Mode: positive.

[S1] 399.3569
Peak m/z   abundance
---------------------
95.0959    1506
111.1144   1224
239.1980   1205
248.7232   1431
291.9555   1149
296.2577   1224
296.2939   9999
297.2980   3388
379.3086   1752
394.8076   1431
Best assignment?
Likely formula C23H46N2O3 ([M+H]+, ion C23H47N2O3+). Some main peaks are unassigned, so the spectrum may be mixed. RT 6.7 min.

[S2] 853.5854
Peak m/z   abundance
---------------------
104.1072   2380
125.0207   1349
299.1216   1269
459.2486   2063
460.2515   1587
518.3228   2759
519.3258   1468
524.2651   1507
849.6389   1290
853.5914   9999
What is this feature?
By mass alone: 104.1072 C5H14NO+. Commonly read as 104.1072 (choline), though other structures fit. RT 6.8 min.

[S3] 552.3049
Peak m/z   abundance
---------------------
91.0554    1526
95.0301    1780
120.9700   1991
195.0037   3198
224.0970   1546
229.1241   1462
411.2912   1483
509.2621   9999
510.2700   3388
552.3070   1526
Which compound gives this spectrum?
Tentative composition C27H48NNaO7P+. Class: Glycerophospholipids. Estimated probability 0.80. RT 7.0 min.
Peak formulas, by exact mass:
  195.0037: C3H9NaO6P+
  411.2912: C23H42NO3P+•
  509.2621: C25H43NaO7P+ (C2H5N lost)
  510.2700: C25H44NaO7P+•
  552.3070: C27H48NNaO7P+ precursor

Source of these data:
Sample origin: Mus musculus
MS platform: maXis
Study design: Metabolomes of organs from germ-free and specific pathogen free female mice were profiled to see how the microbiota shapes the chemistry of many body sites. Tissues were extracted with ethanol-water or methanol-water, with blanks and pooled mixes included.
This injection: method: extraction methanol-water (1:1); C18 positive ESI; sex: female; extract: methanol-water (1:1); genotype: germ free; health: healthy
Data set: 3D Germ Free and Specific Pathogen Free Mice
